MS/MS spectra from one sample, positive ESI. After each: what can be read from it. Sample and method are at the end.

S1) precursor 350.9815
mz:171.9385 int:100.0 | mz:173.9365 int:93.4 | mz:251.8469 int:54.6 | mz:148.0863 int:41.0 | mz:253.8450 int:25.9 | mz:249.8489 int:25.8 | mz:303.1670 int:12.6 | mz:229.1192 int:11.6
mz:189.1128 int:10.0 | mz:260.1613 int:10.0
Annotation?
Small ions: 148.0863 C8H10N3+. No formula scored well. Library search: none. Retention time: 6.6 min.

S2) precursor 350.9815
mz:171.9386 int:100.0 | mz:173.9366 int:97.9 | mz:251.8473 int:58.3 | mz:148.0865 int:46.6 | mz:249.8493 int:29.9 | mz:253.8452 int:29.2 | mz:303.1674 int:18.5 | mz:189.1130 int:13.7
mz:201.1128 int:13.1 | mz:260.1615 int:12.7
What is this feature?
Small ions: 148.0865 C8H10N3+. No formula scored well. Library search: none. Retention time: 6.4 min.

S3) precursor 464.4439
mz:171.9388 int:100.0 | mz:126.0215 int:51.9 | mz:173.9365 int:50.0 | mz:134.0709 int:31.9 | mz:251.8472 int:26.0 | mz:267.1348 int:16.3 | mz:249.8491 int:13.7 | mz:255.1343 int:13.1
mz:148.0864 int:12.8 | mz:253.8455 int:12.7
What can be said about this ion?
Small ions: 148.0864 C8H10N3+, 134.0709 C7H8N3+. No formula scored well. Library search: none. Retention time: 6.6 min.

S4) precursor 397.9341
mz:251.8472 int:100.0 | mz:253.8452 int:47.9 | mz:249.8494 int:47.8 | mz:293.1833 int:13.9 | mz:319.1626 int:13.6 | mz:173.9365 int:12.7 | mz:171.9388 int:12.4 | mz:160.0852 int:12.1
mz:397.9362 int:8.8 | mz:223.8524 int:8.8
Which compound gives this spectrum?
No formula scored well. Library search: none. Retention time: 6.5 min.

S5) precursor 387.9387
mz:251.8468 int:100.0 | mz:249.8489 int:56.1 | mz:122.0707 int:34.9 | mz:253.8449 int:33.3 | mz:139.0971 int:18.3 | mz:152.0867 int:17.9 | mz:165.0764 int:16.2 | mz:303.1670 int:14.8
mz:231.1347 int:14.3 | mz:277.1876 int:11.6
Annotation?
Ion formula probably C11H12Br2N5O+. Retention time: 6.5 min.

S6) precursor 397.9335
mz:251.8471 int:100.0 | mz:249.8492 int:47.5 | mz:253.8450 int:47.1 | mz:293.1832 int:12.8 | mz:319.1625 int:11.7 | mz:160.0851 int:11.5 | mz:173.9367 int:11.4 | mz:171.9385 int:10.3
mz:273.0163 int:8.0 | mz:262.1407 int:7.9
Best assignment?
No formula scored well. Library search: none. Retention time: 6.5 min.

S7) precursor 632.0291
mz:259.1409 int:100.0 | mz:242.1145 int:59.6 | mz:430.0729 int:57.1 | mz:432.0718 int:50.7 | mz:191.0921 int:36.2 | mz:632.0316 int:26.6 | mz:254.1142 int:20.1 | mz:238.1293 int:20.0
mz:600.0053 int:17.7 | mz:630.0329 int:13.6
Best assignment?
Precursor loses CH4O to 600.0053. No formula scored well. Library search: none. Retention time: 6.4 min.

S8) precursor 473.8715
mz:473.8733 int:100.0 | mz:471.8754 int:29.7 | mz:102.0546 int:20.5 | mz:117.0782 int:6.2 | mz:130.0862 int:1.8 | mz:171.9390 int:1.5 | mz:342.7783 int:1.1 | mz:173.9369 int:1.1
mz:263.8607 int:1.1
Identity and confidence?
Small ions: 130.0862 C6H12NO2+, 102.0546 C4H8NO2+. No formula scored well. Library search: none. Retention time: 6.4 min.

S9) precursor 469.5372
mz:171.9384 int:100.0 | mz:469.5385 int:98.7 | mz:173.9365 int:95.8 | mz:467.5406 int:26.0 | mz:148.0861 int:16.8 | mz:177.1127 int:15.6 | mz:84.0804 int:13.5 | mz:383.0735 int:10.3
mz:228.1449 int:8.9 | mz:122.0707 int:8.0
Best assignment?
Small ions: 148.0861 C8H10N3+, 122.0707 C6H8N3+, 84.0804 C5H10N+. No formula scored well. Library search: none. Retention time: 6.6 min.

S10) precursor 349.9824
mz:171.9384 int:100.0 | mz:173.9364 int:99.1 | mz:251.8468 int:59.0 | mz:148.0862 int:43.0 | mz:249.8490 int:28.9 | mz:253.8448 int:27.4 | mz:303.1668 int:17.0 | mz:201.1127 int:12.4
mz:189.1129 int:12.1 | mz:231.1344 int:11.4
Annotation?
Small ions: 148.0862 C8H10N3+. No formula scored well. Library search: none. Retention time: 6.3 min.

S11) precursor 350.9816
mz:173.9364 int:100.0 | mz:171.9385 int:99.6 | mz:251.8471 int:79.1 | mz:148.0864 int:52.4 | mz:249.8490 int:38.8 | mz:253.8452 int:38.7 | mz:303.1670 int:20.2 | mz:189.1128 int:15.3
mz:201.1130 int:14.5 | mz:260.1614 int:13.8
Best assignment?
Small ions: 148.0864 C8H10N3+. No formula scored well. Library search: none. Retention time: 6.4 min.

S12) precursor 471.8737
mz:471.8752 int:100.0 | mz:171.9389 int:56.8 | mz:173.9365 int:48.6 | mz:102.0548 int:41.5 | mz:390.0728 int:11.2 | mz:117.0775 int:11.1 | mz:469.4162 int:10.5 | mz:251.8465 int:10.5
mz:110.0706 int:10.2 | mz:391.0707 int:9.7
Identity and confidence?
Small ions: 110.0706 C5H8N3+, 102.0548 C4H8NO2+. Possible markers: 110.0706 (histidine immonium). No formula scored well. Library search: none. Retention time: 6.5 min.

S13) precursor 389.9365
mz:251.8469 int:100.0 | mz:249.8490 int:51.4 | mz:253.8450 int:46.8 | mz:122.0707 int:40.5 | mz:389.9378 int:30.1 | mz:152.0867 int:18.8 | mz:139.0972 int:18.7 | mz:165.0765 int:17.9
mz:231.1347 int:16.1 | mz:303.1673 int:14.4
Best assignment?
Ion formula probably C11H12Br2N5O+. What was isolated is the M+2 isotope of that ion. Retention time: 6.5 min.

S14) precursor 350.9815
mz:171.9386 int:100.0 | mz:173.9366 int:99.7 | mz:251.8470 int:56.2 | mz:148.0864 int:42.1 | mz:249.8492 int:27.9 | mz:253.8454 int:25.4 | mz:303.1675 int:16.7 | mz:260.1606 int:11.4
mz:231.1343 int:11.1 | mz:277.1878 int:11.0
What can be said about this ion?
Small ions: 148.0864 C8H10N3+. No formula scored well. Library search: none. Retention time: 6.5 min.

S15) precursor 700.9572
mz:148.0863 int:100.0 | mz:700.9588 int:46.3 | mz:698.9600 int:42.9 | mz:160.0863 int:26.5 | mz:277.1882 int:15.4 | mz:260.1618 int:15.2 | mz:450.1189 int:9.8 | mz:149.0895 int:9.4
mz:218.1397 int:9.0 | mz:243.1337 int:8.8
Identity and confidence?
Small ions: 160.0863 C9H10N3+, 148.0863 C8H10N3+. No formula scored well. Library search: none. Retention time: 6.5 min.

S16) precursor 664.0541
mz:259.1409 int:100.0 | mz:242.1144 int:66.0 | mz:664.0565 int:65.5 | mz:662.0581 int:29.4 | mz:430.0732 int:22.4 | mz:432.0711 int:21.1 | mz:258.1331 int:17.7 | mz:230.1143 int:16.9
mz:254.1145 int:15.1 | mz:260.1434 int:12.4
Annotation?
No formula scored well. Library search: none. Retention time: 6.4 min.

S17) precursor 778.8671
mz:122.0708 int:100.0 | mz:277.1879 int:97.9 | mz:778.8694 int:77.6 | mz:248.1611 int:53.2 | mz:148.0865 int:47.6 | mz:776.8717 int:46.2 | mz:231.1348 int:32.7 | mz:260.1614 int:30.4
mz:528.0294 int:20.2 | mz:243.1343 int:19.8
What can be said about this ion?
Small ions: 148.0865 C8H10N3+, 122.0708 C6H8N3+. No formula scored well. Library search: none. Retention time: 6.6 min.

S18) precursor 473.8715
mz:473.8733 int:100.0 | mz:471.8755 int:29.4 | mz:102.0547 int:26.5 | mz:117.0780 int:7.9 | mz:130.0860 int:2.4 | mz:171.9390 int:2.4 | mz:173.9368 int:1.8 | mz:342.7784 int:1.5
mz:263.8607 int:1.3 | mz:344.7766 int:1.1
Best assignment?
Small ions: 130.0860 C6H12NO2+, 102.0547 C4H8NO2+. No formula scored well. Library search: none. Retention time: 6.4 min.

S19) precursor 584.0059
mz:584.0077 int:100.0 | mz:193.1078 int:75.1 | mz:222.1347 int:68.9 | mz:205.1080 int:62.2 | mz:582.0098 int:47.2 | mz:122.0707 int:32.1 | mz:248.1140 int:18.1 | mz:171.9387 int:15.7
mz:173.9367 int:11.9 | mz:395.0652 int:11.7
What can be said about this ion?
Small ions: 122.0707 C6H8N3+. No formula scored well. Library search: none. Retention time: 6.4 min.

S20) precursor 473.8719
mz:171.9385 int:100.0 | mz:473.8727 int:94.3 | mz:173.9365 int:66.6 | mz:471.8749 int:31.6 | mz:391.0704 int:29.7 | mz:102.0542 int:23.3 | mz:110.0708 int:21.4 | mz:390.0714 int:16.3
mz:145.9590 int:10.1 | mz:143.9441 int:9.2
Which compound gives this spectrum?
Small ions: 110.0708 C5H8N3+, 102.0542 C4H8NO2+. Possible markers: 110.0708 (histidine immonium). No formula scored well. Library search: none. Retention time: 6.5 min.

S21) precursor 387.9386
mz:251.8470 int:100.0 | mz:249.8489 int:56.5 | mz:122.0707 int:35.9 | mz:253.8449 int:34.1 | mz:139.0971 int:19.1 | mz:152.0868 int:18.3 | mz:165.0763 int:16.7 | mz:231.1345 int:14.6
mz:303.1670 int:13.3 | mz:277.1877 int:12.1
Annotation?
Ion formula probably C11H12Br2N5O+. Retention time: 6.6 min.

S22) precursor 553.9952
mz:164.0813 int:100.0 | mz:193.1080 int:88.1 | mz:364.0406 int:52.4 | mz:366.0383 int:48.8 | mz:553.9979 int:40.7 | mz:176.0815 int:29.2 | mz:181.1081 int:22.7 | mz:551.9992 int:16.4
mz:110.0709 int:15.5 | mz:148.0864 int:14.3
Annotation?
Small ions: 148.0864 C8H10N3+, 110.0709 C5H8N3+. Possible markers: 110.0709 (histidine immonium). No formula scored well. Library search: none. Retention time: 6.4 min.

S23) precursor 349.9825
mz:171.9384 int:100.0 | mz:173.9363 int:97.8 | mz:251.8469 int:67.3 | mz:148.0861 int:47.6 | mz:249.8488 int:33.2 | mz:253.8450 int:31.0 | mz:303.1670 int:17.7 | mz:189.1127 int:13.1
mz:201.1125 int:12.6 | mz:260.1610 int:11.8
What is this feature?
Small ions: 148.0861 C8H10N3+. No formula scored well. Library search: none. Retention time: 6.3 min.

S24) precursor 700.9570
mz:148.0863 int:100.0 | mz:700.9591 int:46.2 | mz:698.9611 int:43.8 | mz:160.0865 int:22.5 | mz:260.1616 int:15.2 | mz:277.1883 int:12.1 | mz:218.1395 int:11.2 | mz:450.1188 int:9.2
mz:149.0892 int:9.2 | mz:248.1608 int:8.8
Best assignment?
Small ions: 160.0865 C9H10N3+, 148.0863 C8H10N3+. No formula scored well. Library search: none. Retention time: 6.5 min.

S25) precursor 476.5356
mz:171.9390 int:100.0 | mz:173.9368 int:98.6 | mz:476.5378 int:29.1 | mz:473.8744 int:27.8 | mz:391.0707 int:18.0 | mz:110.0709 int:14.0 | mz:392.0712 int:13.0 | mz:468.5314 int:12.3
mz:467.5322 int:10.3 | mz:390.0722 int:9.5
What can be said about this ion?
Reads as inorganic or metal-containing ion. Retention time: 6.6 min.

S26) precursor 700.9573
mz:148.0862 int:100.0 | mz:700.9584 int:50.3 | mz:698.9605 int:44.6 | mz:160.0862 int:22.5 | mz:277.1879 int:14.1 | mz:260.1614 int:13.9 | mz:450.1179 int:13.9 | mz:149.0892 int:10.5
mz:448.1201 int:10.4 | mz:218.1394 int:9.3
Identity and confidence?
Small ions: 160.0862 C9H10N3+, 148.0862 C8H10N3+. No formula scored well. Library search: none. Retention time: 6.4 min.

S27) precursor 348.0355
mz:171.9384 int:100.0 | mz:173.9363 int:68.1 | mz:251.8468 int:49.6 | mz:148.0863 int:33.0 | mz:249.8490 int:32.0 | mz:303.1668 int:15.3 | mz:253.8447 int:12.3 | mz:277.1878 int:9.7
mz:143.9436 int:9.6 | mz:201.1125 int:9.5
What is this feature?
No formula scored well. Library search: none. Retention time: 6.3 min.

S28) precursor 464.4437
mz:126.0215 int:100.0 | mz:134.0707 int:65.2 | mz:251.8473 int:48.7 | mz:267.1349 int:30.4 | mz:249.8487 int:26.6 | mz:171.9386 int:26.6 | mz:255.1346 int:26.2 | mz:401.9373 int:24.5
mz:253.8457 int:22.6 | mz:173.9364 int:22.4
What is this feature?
Small ions: 134.0707 C7H8N3+. No formula scored well. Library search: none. Retention time: 6.5 min.

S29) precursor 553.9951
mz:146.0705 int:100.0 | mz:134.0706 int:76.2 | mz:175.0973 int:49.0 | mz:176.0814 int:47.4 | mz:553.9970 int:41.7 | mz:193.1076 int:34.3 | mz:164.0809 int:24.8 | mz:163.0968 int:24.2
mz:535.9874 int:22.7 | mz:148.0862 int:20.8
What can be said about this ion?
Small ions: 164.0809 C8H10N3O+, 148.0862 C8H10N3+, 146.0705 C8H8N3+, 134.0706 C7H8N3+. No formula scored well. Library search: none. Retention time: 6.3 min.

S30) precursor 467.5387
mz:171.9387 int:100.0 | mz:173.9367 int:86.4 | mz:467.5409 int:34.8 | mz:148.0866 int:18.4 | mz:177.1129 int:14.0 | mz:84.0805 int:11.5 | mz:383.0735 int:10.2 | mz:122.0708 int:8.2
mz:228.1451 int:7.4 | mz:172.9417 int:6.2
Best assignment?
Small ions: 148.0866 C8H10N3+, 122.0708 C6H8N3+, 84.0805 C5H10N+. No formula scored well. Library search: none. Retention time: 6.6 min.

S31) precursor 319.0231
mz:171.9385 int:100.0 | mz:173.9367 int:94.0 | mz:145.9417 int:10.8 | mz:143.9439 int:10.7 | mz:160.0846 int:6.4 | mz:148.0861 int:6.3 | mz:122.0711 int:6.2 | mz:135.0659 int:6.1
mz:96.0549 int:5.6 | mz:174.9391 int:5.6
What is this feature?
Small ions: 96.0549 C4H6N3+. No formula scored well. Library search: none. Retention time: 6.4 min.

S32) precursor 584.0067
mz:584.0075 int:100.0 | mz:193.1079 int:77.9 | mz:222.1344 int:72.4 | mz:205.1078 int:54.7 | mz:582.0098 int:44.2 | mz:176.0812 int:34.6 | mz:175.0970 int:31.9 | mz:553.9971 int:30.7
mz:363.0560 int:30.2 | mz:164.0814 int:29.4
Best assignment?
Precursor loses CH2O to 553.9971. No formula scored well. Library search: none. Retention time: 6.4 min.

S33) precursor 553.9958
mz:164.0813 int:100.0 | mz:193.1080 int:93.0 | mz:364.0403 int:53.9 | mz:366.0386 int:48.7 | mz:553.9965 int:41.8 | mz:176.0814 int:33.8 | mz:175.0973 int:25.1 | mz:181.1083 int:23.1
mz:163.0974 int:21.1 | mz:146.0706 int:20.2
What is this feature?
Small ions: 163.0974 C8H11N4+, 146.0706 C8H8N3+. No formula scored well. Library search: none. Retention time: 6.4 min.

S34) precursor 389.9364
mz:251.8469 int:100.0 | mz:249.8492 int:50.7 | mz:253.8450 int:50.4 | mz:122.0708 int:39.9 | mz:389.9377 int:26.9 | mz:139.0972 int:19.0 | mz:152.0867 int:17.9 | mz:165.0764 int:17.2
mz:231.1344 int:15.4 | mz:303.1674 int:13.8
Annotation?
Small ions: 139.0972 C6H11N4+, 122.0708 C6H8N3+. No formula scored well. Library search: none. Retention time: 6.5 min.

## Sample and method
Organism: Agelas (sponge)
Study design: Marine sponges of many genera from several tropical locations were profiled by LC-MS/MS to study bromotyrosine alkaloids and their link to the microbiome. The design is observational, comparing sponge genera, with technical replicate injections per specimen.
Method: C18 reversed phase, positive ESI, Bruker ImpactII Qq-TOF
Extract: dichloromethane-methanol (1:1)
Material: frozen sponge tissue
Setting: Solomon Islands
Project: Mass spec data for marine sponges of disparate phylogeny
